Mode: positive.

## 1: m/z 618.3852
(59.050,17%) C3H7O+
(81.070,23%) C6H9+
(83.086,17%) C6H11+
(93.070,17%) C7H9+
(95.086,14%) C7H11+
(97.101,38%) C7H13+
(107.086,20%) C8H11+
(123.117,24%) C9H15+
(125.096,58%) C8H13O+
(133.101,17%) C10H13+
(171.102,13%) C9H15O3+
(189.112,40%) C9H17O4+
(227.128,100%) C12H19O4+
(228.131,12%)
(397.222,26%) C21H33O7+
(413.253,41%) C22H37O7+
(415.233,20%) C21H35O8+
(583.349,13%) C31H51O10+ loss of H2O + NH3
What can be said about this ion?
Best ion formula, uncertain: C31H56NO11+. Eluted at 236 s.

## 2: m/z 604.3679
(59.050,46%) C3H7O+
(67.055,16%) C5H7+
(81.070,19%) C6H9+
(83.049,14%) C5H7O+
(83.086,13%) C6H11+
(89.060,15%) C4H9O2+
(93.070,18%) C7H9+
(95.086,24%) C7H11+
(97.101,28%) C7H13+
(107.086,19%) C8H11+
(109.101,25%) C8H13+
(125.096,55%) C8H13O+
(133.101,13%) C10H13+
(155.107,16%) C9H15O2+
(189.112,43%) C9H17O4+
(227.128,100%) C12H19O4+
(228.132,15%)
(245.138,38%) C12H21O5+
What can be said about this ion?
Best ion formula, uncertain: C30H54NO11+. Eluted at 243 s.

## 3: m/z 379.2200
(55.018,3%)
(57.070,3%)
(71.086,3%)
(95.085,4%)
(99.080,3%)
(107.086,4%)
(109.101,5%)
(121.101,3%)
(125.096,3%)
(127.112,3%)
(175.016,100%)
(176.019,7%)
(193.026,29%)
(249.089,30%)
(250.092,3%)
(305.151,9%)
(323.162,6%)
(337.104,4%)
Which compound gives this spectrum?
Unknown. Eluted at 243 s.

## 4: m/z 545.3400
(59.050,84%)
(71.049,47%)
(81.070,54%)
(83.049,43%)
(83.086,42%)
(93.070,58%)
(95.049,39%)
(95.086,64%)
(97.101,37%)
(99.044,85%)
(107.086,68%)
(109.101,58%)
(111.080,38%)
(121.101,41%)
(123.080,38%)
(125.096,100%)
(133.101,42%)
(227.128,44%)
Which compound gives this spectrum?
Best ion formula, uncertain: C28H51NO7P+. The selected precursor is its M+1 isotope peak. Eluted at 236 s.

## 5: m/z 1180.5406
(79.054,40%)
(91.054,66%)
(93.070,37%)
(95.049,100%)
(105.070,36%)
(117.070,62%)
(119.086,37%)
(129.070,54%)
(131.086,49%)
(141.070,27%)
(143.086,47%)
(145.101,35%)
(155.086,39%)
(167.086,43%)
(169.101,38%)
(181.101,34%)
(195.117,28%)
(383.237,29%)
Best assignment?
Low-mass fragments fit 169.101 C13H13+, 155.086 C12H11+, 145.101 C11H13+, 143.086 C11H11+, 141.070 C11H9+, 131.086 C10H11+, 129.070 C10H9+, 119.086 C9H11+, 117.070 C9H9+, 105.070 C8H9+, 93.070 C7H9+, 91.054 C7H7+, 79.054 C6H7+. Eluted at 236 s.

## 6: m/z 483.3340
(67.055,23%) C5H7+
(81.070,27%) C6H9+
(93.070,28%) C7H9+
(95.086,48%) C7H11+
(97.101,43%) C7H13+
(107.086,30%) C8H11+
(109.101,26%) C8H13+
(123.080,90%)
(125.096,66%) C8H13O+
(180.990,41%)
(189.112,28%) C9H17O4+
(401.305,29%) C26H41O3+ loss of CH6O4
(429.300,67%) C27H41O4+ loss of 3 H2O
(430.303,22%)
(447.309,100%) C27H43O5+ loss of 2 H2O
(448.312,34%)
(465.321,87%) C27H45O6+ loss of H2O
(466.325,29%)
Which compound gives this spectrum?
Best ion formula, uncertain: C27H47O7+. This scan alone may not settle the call. Eluted at 238 s.

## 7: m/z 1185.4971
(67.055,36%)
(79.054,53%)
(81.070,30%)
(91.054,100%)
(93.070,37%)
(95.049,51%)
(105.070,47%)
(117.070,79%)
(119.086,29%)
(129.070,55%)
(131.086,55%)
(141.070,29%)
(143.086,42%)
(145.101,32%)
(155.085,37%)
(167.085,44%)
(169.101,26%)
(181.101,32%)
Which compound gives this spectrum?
Low-mass fragments fit 169.101 C13H13+, 155.085 C12H11+, 145.101 C11H13+, 143.086 C11H11+, 141.070 C11H9+, 131.086 C10H11+, 129.070 C10H9+, 119.086 C9H11+, 117.070 C9H9+, 105.070 C8H9+, 93.070 C7H9+, 91.054 C7H7+, 81.070 C6H9+, 79.054 C6H7+, 67.055 C5H7+. Eluted at 235 s.

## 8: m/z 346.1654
(105.033,5%) C7H5O+
(119.049,26%) C8H7O+
(120.052,2%)
(149.060,75%) C9H9O2+
(150.063,7%)
(163.075,100%) C10H11O2+
(164.079,11%)
What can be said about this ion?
[M+NH4]+ of C19H20O5; a weak lead is 2-(2-benzoyloxyethoxy)ethyl 4-methylbenzoate, Cc1ccc(C(=O)OCCOCCOC(=O)c2ccccc2)cc1 or something close to it. Class: Benzene and substituted derivatives. Eluted at 245 s.
Ranked candidates for C19H20O5 [M+NH4]+: 2-(2-benzoyloxyethoxy)ethyl 4-methylbenzoate, Cc1ccc(C(=O)OCCOCCOC(=O)c2ccccc2)cc1 0.39; Cc1cccc(C(=O)OCCOCCOC(=O)c2ccccc2)c1 (in silico) 0.04; none of these 0.57

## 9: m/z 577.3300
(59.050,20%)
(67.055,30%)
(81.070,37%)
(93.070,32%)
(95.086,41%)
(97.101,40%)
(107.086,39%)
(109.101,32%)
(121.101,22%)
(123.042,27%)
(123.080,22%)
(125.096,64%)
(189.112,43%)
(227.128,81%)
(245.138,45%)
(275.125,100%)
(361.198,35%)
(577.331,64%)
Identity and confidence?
Low-mass fragments fit 121.101 C9H13+, 109.101 C8H13+, 107.086 C8H11+, 97.101 C7H13+, 95.086 C7H11+, 93.070 C7H9+, 81.070 C6H9+, 67.055 C5H7+, 59.050 C3H7O+. Eluted at 242 s.

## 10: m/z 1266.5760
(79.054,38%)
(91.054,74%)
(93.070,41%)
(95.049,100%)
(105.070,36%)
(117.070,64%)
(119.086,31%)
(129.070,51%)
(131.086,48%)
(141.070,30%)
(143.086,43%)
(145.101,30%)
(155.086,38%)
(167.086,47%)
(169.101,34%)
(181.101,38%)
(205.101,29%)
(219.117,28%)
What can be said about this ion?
Low-mass fragments fit 169.101 C13H13+, 155.086 C12H11+, 145.101 C11H13+, 143.086 C11H11+, 141.070 C11H9+, 131.086 C10H11+, 129.070 C10H9+, 119.086 C9H11+, 117.070 C9H9+, 105.070 C8H9+, 93.070 C7H9+, 91.054 C7H7+, 79.054 C6H7+. Eluted at 238 s.

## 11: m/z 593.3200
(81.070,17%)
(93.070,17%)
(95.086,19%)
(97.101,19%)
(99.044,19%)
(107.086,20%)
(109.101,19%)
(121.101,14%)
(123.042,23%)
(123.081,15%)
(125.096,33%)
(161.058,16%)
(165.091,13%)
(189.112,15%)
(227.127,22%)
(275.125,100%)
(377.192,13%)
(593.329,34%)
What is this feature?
Low-mass fragments fit 121.101 C9H13+, 109.101 C8H13+, 107.086 C8H11+, 97.101 C7H13+, 95.086 C7H11+, 93.070 C7H9+, 81.070 C6H9+. Eluted at 239 s.

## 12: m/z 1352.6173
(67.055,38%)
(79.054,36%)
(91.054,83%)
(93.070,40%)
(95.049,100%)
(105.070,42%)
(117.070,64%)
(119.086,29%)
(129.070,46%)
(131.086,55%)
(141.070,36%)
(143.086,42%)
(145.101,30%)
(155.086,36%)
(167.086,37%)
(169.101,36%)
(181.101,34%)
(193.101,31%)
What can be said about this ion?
Low-mass fragments fit 169.101 C13H13+, 155.086 C12H11+, 145.101 C11H13+, 143.086 C11H11+, 141.070 C11H9+, 131.086 C10H11+, 129.070 C10H9+, 119.086 C9H11+, 117.070 C9H9+, 105.070 C8H9+, 93.070 C7H9+, 91.054 C7H7+, 79.054 C6H7+, 67.055 C5H7+. Eluted at 241 s.

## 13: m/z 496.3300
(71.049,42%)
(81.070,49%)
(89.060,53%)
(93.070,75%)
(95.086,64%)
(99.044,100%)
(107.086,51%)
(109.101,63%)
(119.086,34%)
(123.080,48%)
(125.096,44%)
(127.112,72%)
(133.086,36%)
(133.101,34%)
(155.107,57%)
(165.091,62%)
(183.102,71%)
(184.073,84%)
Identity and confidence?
Ranked ion formulas (unconfirmed): C24H50NO7S+ (score 0.16, explains 100%). Low-mass fragments fit 133.101 C10H13+, 119.086 C9H11+, 109.101 C8H13+, 107.086 C8H11+, 95.086 C7H11+, 93.070 C7H9+, 89.060 C4H9O2+, 81.070 C6H9+, 71.049 C4H7O+. Eluted at 240 s.

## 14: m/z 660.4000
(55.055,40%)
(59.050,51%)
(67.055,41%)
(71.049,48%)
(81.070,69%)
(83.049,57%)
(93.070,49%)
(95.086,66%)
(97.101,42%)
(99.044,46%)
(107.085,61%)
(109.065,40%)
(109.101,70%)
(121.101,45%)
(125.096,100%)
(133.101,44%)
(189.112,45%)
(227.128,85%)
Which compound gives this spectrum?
Low-mass fragments fit 133.101 C10H13+, 121.101 C9H13+, 109.101 C8H13+, 109.065 C7H9O+, 107.085 C8H11+, 97.101 C7H13+, 95.086 C7H11+, 93.070 C7H9+, 83.049 C5H7O+, 81.070 C6H9+, 71.049 C4H7O+, 67.055 C5H7+, 59.050 C3H7O+, 55.055 C4H7+. Eluted at 237 s.

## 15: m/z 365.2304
(71.086,15%) C5H11+
(81.070,14%) C6H9+
(95.086,15%) C7H11+
(99.080,13%) C6H11O+
(107.086,13%) C8H11+
(109.101,12%) C8H13+
(125.096,14%) C8H13O+
(133.086,11%)
(135.080,27%) C9H11O+
(151.097,12%) C6H15O4+
(165.091,16%) C10H13O2+
(179.010,23%)
(199.169,14%) C12H23O2+
(209.117,41%) C12H17O3+
(210.121,18%)
(249.147,43%) C15H21O3+
(267.159,63%) C15H23O4+ loss of C6H10O
(365.230,100%) precursor
What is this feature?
Best ion formula, uncertain: C21H33O5+. This scan alone may not settle the call. Eluted at 238 s.

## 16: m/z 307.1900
(71.086,28%) C5H11+
(79.054,10%) C6H7+
(81.070,18%) C6H9+
(95.086,19%) C7H11+
(99.080,18%) C6H11O+
(105.070,23%) C8H9+
(107.086,10%) C8H11+
(123.080,73%)
(141.091,13%) C8H13O2+
(151.075,34%) C9H11O2+
(164.107,21%)
(165.091,25%) C10H13O2+
(187.097,9%) C9H15O4+
(191.107,11%) C12H15O2+
(192.138,100%)
(289.179,21%) C18H25O3+ loss of H2O
(290.211,38%)
(307.189,14%) precursor
Annotation?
Composition C18H27O4+; not identified further. This scan alone may not settle the call. Eluted at 239 s.

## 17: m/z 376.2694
(55.055,22%) C4H7+
(57.070,12%) C4H9+
(71.049,14%) C4H7O+
(81.070,13%) C6H9+
(83.049,27%) C5H7O+
(93.070,11%) C7H9+
(95.086,44%) C7H11+
(101.060,34%) C5H9O2+
(105.034,11%) C7H5O+
(107.086,17%) C8H11+
(109.101,14%) C8H13+
(125.096,18%) C8H13O+
(127.112,12%) C8H15O+
(149.060,100%) C9H9O2+
(165.127,23%) C11H17O+
(201.148,24%) C11H21O3+
(215.127,13%) C11H19O4+
(341.233,26%) C19H33O5+ loss of H2O + NH3
Which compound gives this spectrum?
Likely formula C19H34O6 ([M+NH4]+, ion C19H38NO6+). Eluted at 237 s.

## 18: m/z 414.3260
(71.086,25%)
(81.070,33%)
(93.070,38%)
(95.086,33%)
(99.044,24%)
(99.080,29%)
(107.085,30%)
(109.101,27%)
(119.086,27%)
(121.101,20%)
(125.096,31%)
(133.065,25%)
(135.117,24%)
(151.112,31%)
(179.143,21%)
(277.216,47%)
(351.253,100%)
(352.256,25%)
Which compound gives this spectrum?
Low-mass fragments fit 135.117 C10H15+, 121.101 C9H13+, 119.086 C9H11+, 109.101 C8H13+, 107.085 C8H11+, 95.086 C7H11+, 93.070 C7H9+, 81.070 C6H9+, 71.086 C5H11+. Eluted at 240 s.

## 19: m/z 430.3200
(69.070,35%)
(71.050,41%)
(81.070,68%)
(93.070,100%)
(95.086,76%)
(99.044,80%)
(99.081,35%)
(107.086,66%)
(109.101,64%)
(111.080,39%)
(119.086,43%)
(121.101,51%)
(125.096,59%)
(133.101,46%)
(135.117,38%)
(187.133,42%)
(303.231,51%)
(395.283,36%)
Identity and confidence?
Losses from the precursor: H2O + NH3 to 395.283. Low-mass fragments fit 135.117 C10H15+, 133.101 C10H13+, 121.101 C9H13+, 119.086 C9H11+, 109.101 C8H13+, 107.086 C8H11+, 95.086 C7H11+, 93.070 C7H9+, 81.070 C6H9+, 71.050 C4H7O+, 69.070 C5H9+. Eluted at 238 s.

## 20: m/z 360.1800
(57.070,5%) C4H9+
(81.070,6%) C6H9+
(91.054,8%) C7H7+
(93.070,5%) C7H9+
(95.086,9%) C7H11+
(99.044,6%) C5H7O2+
(105.034,25%) C7H5O+
(107.086,7%) C8H11+
(109.101,7%) C8H13+
(121.101,5%) C9H13+
(125.096,7%) C8H13O+
(127.112,5%) C8H15O+
(149.060,100%) C9H9O2+
(150.063,11%)
(163.075,43%) C10H11O2+
(164.079,5%)
(177.091,62%) C11H13O2+
(178.095,7%)
Identity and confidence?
Likely formula C20H22O5 ([M+NH4]+, ion C20H26NO5+). Eluted at 243 s.
Ranked candidates for C20H22O5 [M+NH4]+: Di(propylene glycol) dibenzoate, CC(COCC(C)OC(=O)c1ccccc1)OC(=O)c1ccccc1 0.05; O=C(CCc1ccccc1)OCCOCCOC(=O)c1ccccc1 (in silico) 0.05; none of these 0.90

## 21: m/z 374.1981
(69.070,28%) C5H9+
(71.086,28%) C5H11+
(81.070,45%) C6H9+
(83.086,32%) C6H11+
(93.070,81%) C7H9+
(94.073,36%)
(95.086,54%) C7H11+
(99.044,31%) C5H7O2+
(105.034,47%) C7H5O+
(107.086,41%) C8H11+
(109.101,41%) C8H13+
(111.080,32%) C7H11O+
(121.101,31%) C9H13+
(125.096,28%) C8H13O+
(149.060,67%) C9H9O2+
(151.112,25%) C10H15O+
(163.075,100%) C10H11O2+
(321.243,26%)
Annotation?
Best ion formula, uncertain: C21H28NO5+. This scan alone may not settle the call. Eluted at 244 s.

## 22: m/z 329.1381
(55.018,3%)
(81.070,2%)
(91.054,3%)
(93.070,4%)
(95.086,2%)
(105.034,11%) C7H5O+
(119.049,39%) C8H7O+
(120.052,3%)
(125.096,9%) C8H13O+
(149.060,77%) C9H9O2+
(150.063,8%)
(163.075,100%) C10H11O2+
(164.079,11%)
(293.211,2%)
What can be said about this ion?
[M+H]+ of C19H20O5; best candidate, uncertain: 2-(2-benzoyloxyethoxy)ethyl 4-methylbenzoate, Cc1ccc(C(=O)OCCOCCOC(=O)c2ccccc2)cc1. Class: Benzene and substituted derivatives. Eluted at 244 s.
Ranked candidates for C19H20O5 [M+H]+: 2-(2-benzoyloxyethoxy)ethyl 4-methylbenzoate, Cc1ccc(C(=O)OCCOCCOC(=O)c2ccccc2)cc1 0.61; none of these 0.39

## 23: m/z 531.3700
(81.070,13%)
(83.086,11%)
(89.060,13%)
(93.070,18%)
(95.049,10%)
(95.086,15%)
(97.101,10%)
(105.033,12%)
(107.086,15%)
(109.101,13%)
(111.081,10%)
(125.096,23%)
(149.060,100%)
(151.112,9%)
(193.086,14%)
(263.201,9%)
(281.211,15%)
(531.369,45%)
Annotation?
Ranked ion formulas (unconfirmed): C32H51O6+ (score 0.27, explains 100%). Low-mass fragments fit 111.081 C7H11O+, 109.101 C8H13+, 107.086 C8H11+, 97.101 C7H13+, 95.086 C7H11+, 93.070 C7H9+, 89.060 C4H9O2+, 83.086 C6H11+, 81.070 C6H9+. Eluted at 243 s.

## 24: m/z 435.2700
(69.070,6%) C5H9+
(81.070,7%) C6H9+
(83.086,7%) C6H11+
(93.070,8%) C7H9+
(95.086,8%) C7H11+
(107.086,7%) C8H11+
(109.065,6%) C7H9O+
(109.101,8%) C8H13+
(133.101,6%) C10H13+
(141.055,13%) C7H9O3+
(149.060,6%) C9H9O2+
(151.039,8%) C8H7O3+
(156.039,18%)
(169.048,33%) C6H10NaO4+
(197.117,12%) C11H17O3+
(229.071,7%) C10H13O6+
(239.089,8%) C10H16NaO5+
(435.274,100%) precursor
Which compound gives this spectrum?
Best ion formula, uncertain: C23H40NaO6+. Another ion of the same compound would help confirm this. Eluted at 237 s.

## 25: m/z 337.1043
(55.055,2%) C4H7+
(67.055,2%) C5H7+
(71.086,2%) C5H11+
(81.070,8%) C6H9+
(83.086,2%) C6H11+
(93.070,6%) C7H9+
(95.086,3%) C7H11+
(98.984,3%)
(99.081,2%) C6H11O+
(107.086,2%) C8H11+
(109.065,8%) C7H9O+
(109.101,3%) C8H13+
(111.080,2%) C7H11O+
(121.101,2%) C9H13+
(127.075,4%) C7H11O2+
(151.111,2%) C10H15O+
(225.052,10%) C12H10NaO3+
(337.104,100%) precursor
Which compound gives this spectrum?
Likely formula C18H18O5 ([M+Na]+, ion C18H18NaO5+). This scan alone may not settle the call. Eluted at 242 s.

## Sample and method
Organism or sample type: Homo sapiens
Acquired on: Q Exactive
Study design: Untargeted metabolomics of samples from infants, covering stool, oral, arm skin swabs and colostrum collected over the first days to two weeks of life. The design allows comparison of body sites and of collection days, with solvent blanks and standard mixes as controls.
Time: day 3
Material: arm skin swab
Extract: ethanol-water (9:1)
Method: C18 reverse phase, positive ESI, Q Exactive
